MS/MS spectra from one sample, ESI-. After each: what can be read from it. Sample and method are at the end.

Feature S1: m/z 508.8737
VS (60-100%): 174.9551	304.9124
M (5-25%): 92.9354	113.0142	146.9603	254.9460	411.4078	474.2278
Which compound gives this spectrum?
Likely inorganic or metal-containing ion. (p = 0.80) The spectrum may be mixed. It comes off at 10.7 min. CE 35.

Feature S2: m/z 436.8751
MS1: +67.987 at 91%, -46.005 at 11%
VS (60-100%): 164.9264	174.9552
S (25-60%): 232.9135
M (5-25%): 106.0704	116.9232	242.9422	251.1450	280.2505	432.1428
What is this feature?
Likely inorganic or metal-containing ion. (p = 0.80). It comes off at 10.7 min. CE 35.

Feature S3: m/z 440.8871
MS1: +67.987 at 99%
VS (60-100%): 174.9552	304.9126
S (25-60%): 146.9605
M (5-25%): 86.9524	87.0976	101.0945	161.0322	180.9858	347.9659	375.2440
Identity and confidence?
Likely inorganic or metal-containing ion. A better scan would help confirm this. (p = 0.78). It comes off at 10.7 min. CE 35.

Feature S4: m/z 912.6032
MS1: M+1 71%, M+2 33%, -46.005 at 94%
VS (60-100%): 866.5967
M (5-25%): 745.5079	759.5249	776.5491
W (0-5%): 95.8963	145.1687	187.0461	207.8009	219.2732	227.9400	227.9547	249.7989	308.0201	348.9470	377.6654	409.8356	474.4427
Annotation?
Best ion formula, uncertain: C49H87NO12P-. This ion alone may not settle the call. It comes off at 10.8 min. CE 35.

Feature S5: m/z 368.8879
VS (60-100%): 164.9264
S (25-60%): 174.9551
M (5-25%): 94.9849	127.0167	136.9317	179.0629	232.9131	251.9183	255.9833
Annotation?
Likely inorganic or metal-containing ion. (p = 0.80) The spectrum may be mixed. It comes off at 10.8 min. CE 35.

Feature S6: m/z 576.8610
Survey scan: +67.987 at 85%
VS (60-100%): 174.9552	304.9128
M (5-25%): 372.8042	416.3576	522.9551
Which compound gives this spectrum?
Likely inorganic or metal-containing ion. (p = 0.65). It comes off at 10.8 min. CE 35.

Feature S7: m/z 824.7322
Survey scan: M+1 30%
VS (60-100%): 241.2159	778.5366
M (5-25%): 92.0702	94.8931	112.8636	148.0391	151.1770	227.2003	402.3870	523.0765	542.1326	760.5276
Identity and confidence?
Composition C50H98NO7-; not identified further. Much of the strong signal is not assigned to this ion. It comes off at 10.8 min. CE 35.

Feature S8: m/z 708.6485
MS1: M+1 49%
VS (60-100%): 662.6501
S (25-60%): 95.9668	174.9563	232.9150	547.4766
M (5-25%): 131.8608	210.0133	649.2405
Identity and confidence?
Best ion formula, uncertain: C44H86NO5-. Much of the strong signal is not assigned to this ion. It comes off at 10.8 min. CE 35.

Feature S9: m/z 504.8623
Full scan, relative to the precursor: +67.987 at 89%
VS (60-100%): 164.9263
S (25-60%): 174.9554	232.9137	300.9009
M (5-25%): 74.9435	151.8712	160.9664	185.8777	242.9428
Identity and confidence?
Likely inorganic or metal-containing ion. (p = 0.80). It comes off at 10.8 min. CE 35.

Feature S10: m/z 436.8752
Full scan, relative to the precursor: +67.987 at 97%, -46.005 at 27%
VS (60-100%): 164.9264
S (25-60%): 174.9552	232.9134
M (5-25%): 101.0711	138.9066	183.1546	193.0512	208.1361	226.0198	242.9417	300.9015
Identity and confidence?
Likely inorganic or metal-containing ion. (p = 0.80). It comes off at 10.8 min. CE 35.

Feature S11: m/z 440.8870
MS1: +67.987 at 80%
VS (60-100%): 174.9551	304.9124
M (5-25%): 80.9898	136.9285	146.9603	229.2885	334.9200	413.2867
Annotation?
Likely inorganic or metal-containing ion. A better scan would help confirm this. (p = 0.78). It comes off at 10.8 min. CE 35.

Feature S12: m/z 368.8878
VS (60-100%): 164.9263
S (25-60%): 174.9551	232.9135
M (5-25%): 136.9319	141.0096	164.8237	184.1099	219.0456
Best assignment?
Likely inorganic or metal-containing ion. (p = 0.80) The spectrum may be mixed. It comes off at 10.8 min. CE 35.

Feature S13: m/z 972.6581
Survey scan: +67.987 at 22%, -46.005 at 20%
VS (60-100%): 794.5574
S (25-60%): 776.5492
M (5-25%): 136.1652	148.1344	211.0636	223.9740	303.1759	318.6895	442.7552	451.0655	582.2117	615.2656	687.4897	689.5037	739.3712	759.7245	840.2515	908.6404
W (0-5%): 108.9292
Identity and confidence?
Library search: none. No formula scored well. Neutral losses: CH2O2 + H2O to 908.6404. It comes off at 10.8 min. CE 35.

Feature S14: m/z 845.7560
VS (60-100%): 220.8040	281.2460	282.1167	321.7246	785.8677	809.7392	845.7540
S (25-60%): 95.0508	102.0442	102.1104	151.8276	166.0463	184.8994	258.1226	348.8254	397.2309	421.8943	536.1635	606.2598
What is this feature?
Best ion formula, uncertain: C54H101O6-. A better scan would help confirm this. Much of the strong signal is not assigned to this ion. The spectrum may be mixed. It comes off at 10.8 min. CE 35.

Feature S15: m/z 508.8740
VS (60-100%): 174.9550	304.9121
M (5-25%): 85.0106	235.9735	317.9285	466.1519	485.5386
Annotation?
Likely inorganic or metal-containing ion. (p = 0.80) The spectrum may be mixed. It comes off at 10.9 min. CE 35.

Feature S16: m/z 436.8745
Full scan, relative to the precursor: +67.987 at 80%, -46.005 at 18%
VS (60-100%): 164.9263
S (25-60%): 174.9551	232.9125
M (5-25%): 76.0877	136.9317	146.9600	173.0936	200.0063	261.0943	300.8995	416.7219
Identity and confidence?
Likely inorganic or metal-containing ion. (p = 0.80). It comes off at 10.9 min. CE 35.

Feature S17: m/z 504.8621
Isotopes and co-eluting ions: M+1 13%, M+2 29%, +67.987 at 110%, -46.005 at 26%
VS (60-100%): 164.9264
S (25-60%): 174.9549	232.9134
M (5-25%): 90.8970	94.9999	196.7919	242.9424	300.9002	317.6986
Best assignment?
Likely inorganic or metal-containing ion. (p = 0.80). It comes off at 10.9 min. CE 35.

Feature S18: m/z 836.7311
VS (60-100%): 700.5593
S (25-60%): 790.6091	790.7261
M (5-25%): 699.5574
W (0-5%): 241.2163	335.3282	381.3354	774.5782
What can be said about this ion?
Composition C51H98NO7-; not identified further. Much of the strong signal is not assigned to this ion. The spectrum may be mixed. It comes off at 10.9 min. CE 35.

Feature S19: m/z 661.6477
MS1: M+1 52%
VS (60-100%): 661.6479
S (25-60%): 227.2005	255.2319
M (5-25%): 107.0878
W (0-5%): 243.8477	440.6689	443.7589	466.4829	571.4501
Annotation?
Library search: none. Tentative formulas, best first: C44H85O3- (50% of fragment height). Top candidate: [M-H]- of C44H86O3. If C44H85O3-: fragments: 255.2319 C16H31O2-, 227.2005 C14H27O2-. It comes off at 10.9 min. CE 35.

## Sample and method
Species: Homo sapiens
Mass spectrometer: Obitrap ID-X Tribrid
Clinical group: deceased body donor
Material: tibial bone
Method: HILIC, negative ESI, metabolomics
Decomposition stage: Skeletonised
Time: 219 days post-mortem
Dataset: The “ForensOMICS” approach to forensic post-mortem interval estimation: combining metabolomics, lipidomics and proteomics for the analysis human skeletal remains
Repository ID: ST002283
